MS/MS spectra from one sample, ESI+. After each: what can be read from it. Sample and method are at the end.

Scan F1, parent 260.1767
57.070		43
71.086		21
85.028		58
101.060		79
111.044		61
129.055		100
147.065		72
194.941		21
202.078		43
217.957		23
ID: By mass alone: 71.086 C5H11+, 57.070 C4H9+. The spectrum may be mixed. Retention time: 919 s. Energy setting: 25.

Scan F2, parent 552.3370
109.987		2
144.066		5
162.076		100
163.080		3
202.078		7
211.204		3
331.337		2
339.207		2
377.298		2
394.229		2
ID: By mass alone: 162.076 C6H12NO4+, 144.066 C6H10NO3+. Retention time: 927 s. Energy setting: 25.

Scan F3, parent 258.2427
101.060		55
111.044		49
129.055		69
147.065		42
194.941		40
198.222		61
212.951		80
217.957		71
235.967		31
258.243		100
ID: Tentative composition C15H32NO2+. The call may need more than this one scan. Some main peaks are unassigned, so the spectrum may be mixed. Retention time: 928 s. Energy setting: 25.

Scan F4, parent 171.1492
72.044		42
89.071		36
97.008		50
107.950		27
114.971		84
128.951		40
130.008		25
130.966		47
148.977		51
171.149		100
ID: Tentative composition C9H19N2O+. Some main peaks are unassigned, so the spectrum may be mixed. Retention time: 931 s. Energy setting: 25.

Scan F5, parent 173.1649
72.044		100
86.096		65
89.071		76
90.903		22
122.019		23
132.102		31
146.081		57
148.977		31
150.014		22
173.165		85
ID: C9H21N2O+; most likely C9H20N2O as [M+H]+. No structure assigned. Retention time: 944 s. Energy setting: 25.

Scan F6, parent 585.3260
159.117		9 [C12H15+]
202.078		6
337.253		14
338.256		8
355.263		100 [C24H35O2+]
356.266		39
373.274		89 [C24H37O3+]
374.277		40
391.285		8 [C24H39O4+]
409.295		6 [C24H41O5+]
ID: [M+H]+ of C30H48O11; probably Cholic acid glucuronide, CC(CCC(=O)O)C1CCC2C3C(O)CC4CC(OC5OC(C(=O)O)C(O)C(O)C5O)CCC4(C)C3CC(O)C12C or a near isomer. (p = 0.72). Retention time: 944 s. Energy setting: 25.

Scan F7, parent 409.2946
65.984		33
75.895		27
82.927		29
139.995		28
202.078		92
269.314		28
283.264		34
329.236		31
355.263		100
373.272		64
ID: Tentative composition C24H41O5+. Retention time: 945 s. Energy setting: 25.

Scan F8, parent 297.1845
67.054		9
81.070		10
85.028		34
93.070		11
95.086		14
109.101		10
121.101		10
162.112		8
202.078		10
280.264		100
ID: Tentative composition C20H25O2+. The call may need more than this one scan. Some main peaks are unassigned, so the spectrum may be mixed. Retention time: 946 s. Energy setting: 25.

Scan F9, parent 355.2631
121.101		9 [C9H13+]
145.101		10 [C11H13+]
147.117		7 [C11H15+]
159.117		21 [C12H15+]
161.132		13 [C12H17+]
199.148		8 [C15H19+]
202.078		11
308.900		10
319.243		7 [C24H31+ loss of 2 H2O]
355.263		100 [C24H35O2+ (precursor)]
ID: Tentative composition C24H35O2+. (p = 0.79). Retention time: 950 s. Energy setting: 25.

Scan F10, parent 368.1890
91.054		39 [C7H7+]
93.070		29 [C7H9+]
117.070		52 [C9H9+]
122.027		100 [C3H8NO2S+]
131.085		56 [C10H11+]
145.101		43 [C11H13+]
187.148		73 [C14H19+]
202.078		38
327.079		32
368.190		29 [C19H30NO4S+ (precursor)]
ID: C19H30NO4S+; most likely C19H29NO4S as [M+H]+. No structure assigned. (p = 0.76). Retention time: 961 s. Energy setting: 25.

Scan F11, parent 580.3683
144.066		4 [C6H10NO3+]
162.076		100 [C6H12NO4+]
163.079		5
202.078		3
580.370		4 [C28H54NO11+ (precursor)]
ID: Tentative composition C28H54NO11+. (p = 0.72). Retention time: 984 s. Energy setting: 25.

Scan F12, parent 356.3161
129.055		10 [C6H9O3+]
147.065		6
202.078		14
235.928		5
290.284		12 [C20H36N+ loss of CH6O3]
308.295		16 [C20H38NO+ loss of CH4O2]
320.295		100 [C21H38NO+ loss of 2 H2O]
321.298		17
338.306		38 [C21H40NO2+ loss of H2O]
339.308		8
ID: Tentatively the lipid Cer 21:1;O2 (C21H41NO3, [M+H]+). (p = 0.55). Retention time: 1016 s. Energy setting: 25.

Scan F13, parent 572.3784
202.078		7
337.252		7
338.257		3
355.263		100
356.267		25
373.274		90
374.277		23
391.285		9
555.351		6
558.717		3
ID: Composition C30H54NO9+; not identified further. This ion alone may not settle the call. Some main peaks are unassigned, so the spectrum may be mixed. Retention time: 1032 s. Energy setting: 25.

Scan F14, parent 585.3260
141.018		12 [C6H5O4+]
150.909		5
202.078		8
337.253		23
338.256		5
343.263		6 [C23H35O2+]
355.263		100 [C24H35O2+]
356.266		23
373.274		45 [C24H37O3+]
374.277		11
ID: [M+H]+ of C30H48O11; probably Cholic acid glucuronide, CC(CCC(=O)O)C1CCC2C3C(O)CC4CC(OC5OC(C(=O)O)C(O)C(O)C5O)CCC4(C)C3CC(O)C12C or a near isomer. (p = 0.71). Retention time: 1055 s. Energy setting: 25.

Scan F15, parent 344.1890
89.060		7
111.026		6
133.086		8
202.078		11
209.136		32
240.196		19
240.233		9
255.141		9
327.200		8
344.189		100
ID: By mass alone: 133.086 C6H13O3+, 89.060 C4H9O2+. Retention time: 1056 s. Energy setting: 25.

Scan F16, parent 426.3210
85.101		19 [C6H13+]
101.060		18 [C5H9O2+]
111.044		20 [C6H7O2+]
129.055		27 [C6H9O3+]
147.065		15 [C6H11O4+]
269.211		20 [C16H29O3+]
355.263		100 [C24H35O2+ loss of H9NO3]
356.266		67
373.273		42 [C24H37O3+ loss of 2 H2O + NH3]
374.277		40
ID: Tentatively cholic acid, CC(CCC(=O)O)C1CCC2C3C(O)CC4CC(O)CCC4(C)C3CC(O)C12C or a related isomer (C24H40O5, [M+NH4]+). Class: Steroids and steroid derivatives. (p = 0.62). Retention time: 1058 s. Energy setting: 25.
Ranked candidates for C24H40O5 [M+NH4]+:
  cholic acid, CC(CCC(=O)O)C1CCC2C3C(O)CC4CC(O)CCC4(C)C3CC(O)C12C: 16%
  avicholic acid, CC(CCC(=O)O)C1C(O)CC2C3C(O)CC4CC(O)CCC4(C)C3CCC21C: 14%
  1,3,12-Trihydroxycholan-24-oic acid, CC(CCC(=O)O)C1CCC2C3CCC4CC(O)CC(O)C4(C)C3CC(O)C12C: 10%
  CC(CCC(=O)O)C1CC(O)C2C3CCC4CC(O)CCC4(C)C3C(O)CC12C: 7%
  1beta,3alpha,7alpha-Trihydroxy-5beta-cholan-24-oic Acid, CC(CCC(=O)O)C1CCC2C3C(O)CC4CC(O)CC(O)C4(C)C3CCC12C: 7%
  other: 46%

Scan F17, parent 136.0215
91.054		1
94.065		1
95.049		1
109.011		5 [C6H5S+ loss of HCN]
118.065		1
136.021		100 [C7H6NS+ (precursor)]
ID: Tentative composition C7H6NS+. (p = 0.86). Retention time: 1067 s. Energy setting: 25.

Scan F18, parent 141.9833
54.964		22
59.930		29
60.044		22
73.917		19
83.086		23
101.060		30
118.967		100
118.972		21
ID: Likely inorganic or metal-containing ion. (p = 0.80). Retention time: 1112 s. Energy setting: 25.

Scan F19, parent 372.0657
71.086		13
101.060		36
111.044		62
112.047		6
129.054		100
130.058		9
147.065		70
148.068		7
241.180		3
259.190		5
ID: By mass alone: 129.054 C6H9O3+, 111.044 C6H7O2+, 101.060 C5H9O2+, 71.086 C5H11+. The spectrum may be mixed. Retention time: 1142 s. Energy setting: 25.

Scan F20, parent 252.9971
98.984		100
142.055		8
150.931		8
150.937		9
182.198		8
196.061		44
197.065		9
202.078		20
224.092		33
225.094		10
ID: Tentatively Bis-(1-chloro-2-propyl) phosphate, CC(CCl)OP(=O)(O)OC(C)CCl (C6H13Cl2O4P, [M+H]+). The selected precursor is its M+2 isotope peak. (p = 0.51). Retention time: 1144 s. Energy setting: 25.

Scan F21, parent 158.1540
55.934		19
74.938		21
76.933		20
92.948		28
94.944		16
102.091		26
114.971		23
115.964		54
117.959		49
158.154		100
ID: Tentative composition C9H20NO+. The call may need more than this one scan. Some main peaks are unassigned, so the spectrum may be mixed. Retention time: 1167 s. Energy setting: 25.

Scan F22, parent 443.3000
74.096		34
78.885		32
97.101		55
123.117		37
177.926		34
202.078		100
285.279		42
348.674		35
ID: Tentative composition C24H43O7+. Retention time: 1198 s. Energy setting: 25.

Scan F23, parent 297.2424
95.085		44 [C7H11+]
107.086		36 [C8H11+]
109.101		28 [C8H13+]
121.101		43 [C9H13+]
135.117		37 [C10H15+]
202.078		69
261.222		44 [C18H29O+ loss of 2 H2O]
279.232		100 [C18H31O2+ loss of H2O]
281.010		24
297.242		26 [C18H33O3+ (precursor)]
ID: C18H33O3+; most likely C18H32O3 as [M+H]+. No structure assigned. (p = 0.70). Retention time: 1204 s. Energy setting: 25.

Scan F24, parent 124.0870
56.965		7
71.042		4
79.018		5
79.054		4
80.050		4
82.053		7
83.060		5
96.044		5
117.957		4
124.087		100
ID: Tentative composition C6H10N3+. A better scan would help confirm this. Retention time: 1229 s. Energy setting: 25.

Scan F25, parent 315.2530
59.985		31
71.086		47 [C5H11+]
77.043		30
95.086		30 [C7H11+]
121.101		77 [C9H13+]
123.117		35 [C9H15+]
141.127		84 [C9H17O+]
179.140		30
202.078		69
279.232		100 [C18H31O2+ loss of 2 H2O]
ID: Tentative composition C18H35O4+. (p = 0.75). Retention time: 1336 s. Energy setting: 25.
Ranked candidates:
  3-nonanoyloxynonanoic acid, CCCCCCCCC(=O)OC(CCCCCC)CC(=O)O as [M+H]+: 8%
  9,10,13-trihydroxystearic acid, CCCCCC(O)CCC(O)C(O)CCCCCCCC(=O)O as [M+H-H2O]+: 3%
  other: 89%

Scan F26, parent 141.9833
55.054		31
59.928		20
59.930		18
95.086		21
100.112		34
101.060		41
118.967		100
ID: No confident match or formula. Retention time: 1339 s. Energy setting: 25.

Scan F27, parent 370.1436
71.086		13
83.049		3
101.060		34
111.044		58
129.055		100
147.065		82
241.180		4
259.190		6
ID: Tentative formulas, best first: C16H24N3O5S+, score 0.10. By mass alone: 129.055 C6H9O3+, 111.044 C6H7O2+, 101.060 C5H9O2+, 71.086 C5H11+. Retention time: 1376 s. Energy setting: 25.

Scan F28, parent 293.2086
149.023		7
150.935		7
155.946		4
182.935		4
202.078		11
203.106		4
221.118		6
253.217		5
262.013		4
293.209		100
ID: Composition C16H30NaO3+; not identified further. This ion alone may not settle the call. Retention time: 1378 s. Energy setting: 25.

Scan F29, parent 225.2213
69.070		26 [C5H9+]
85.101		89 [C6H13+]
95.086		51 [C7H11+]
109.101		34 [C8H13+]
113.096		100 [C7H13O+]
116.972		32
117.980		79
161.970		43
202.078		27
225.221		45 [C15H29O+ (precursor)]
ID: Tentative composition C15H29O+. (p = 0.87). Retention time: 1378 s. Energy setting: 25.

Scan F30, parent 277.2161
93.070		42 [C7H9+]
107.086		38 [C8H11+]
121.101		50 [C9H13+]
135.117		44 [C10H15+]
149.133		41 [C11H17+]
179.143		76 [C12H19O+ loss of C6H10O]
202.078		81
213.923		53
235.169		62 [C15H23O2+ loss of C3H6]
277.216		100 [C18H29O2+ (precursor)]
ID: Composition C18H29O2+; not identified further. (p = 0.95). Retention time: 1383 s. Energy setting: 25.

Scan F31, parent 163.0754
57.070		18
59.998		12
73.028		98 [C3H5O2+ loss of C7H6]
89.060		16
101.137		13
105.033		100 [C7H5O+ loss of C3H6O]
116.071		68
150.931		19
150.938		19
163.075		13 [C10H11O2+ (precursor)]
ID: Tentative composition C10H11O2+. The call may need more than this one scan. (p = 0.84). Retention time: 1395 s. Energy setting: 25.
Ranked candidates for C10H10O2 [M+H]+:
  Benzoylacetone, CC(=O)CC(=O)c1ccccc1: 35%
  Allyl benzoate, C=CCOC(=O)c1ccccc1: 7%
  other: 58%

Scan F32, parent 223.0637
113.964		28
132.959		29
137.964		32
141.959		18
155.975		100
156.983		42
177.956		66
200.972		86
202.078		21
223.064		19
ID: Likely inorganic or metal-containing ion. (p = 0.80). Retention time: 1399 s. Energy setting: 25.

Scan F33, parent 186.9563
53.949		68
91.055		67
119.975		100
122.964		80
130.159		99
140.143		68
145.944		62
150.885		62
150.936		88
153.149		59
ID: Likely inorganic or metal-containing ion. (p = 0.65). Retention time: 1450 s. Energy setting: 25.

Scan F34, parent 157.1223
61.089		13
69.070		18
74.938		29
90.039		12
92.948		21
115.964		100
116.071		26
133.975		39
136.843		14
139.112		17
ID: Tentative composition C9H17O2+. The call may need more than this one scan. Some main peaks are unassigned, so the spectrum may be mixed. Retention time: 1486 s. Energy setting: 25.

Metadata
Organism: Homo sapiens
MS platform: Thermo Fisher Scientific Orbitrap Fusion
Material: infant stool
Extract: methanol
Clinical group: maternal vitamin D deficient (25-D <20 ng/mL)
This injection: vitamin d status: Low; sample source: Infant Stool MS Ionization; chromatography: Reversed phase; Phenomenex Luna C18 (100 mm x 1 mm, 3-micron, 100 angstrom Pore)
Project: Maternal Vitamin D Status Influences Neuroactive Metabolites in Breast Milk and Shapes the Infant Gut Metabolome
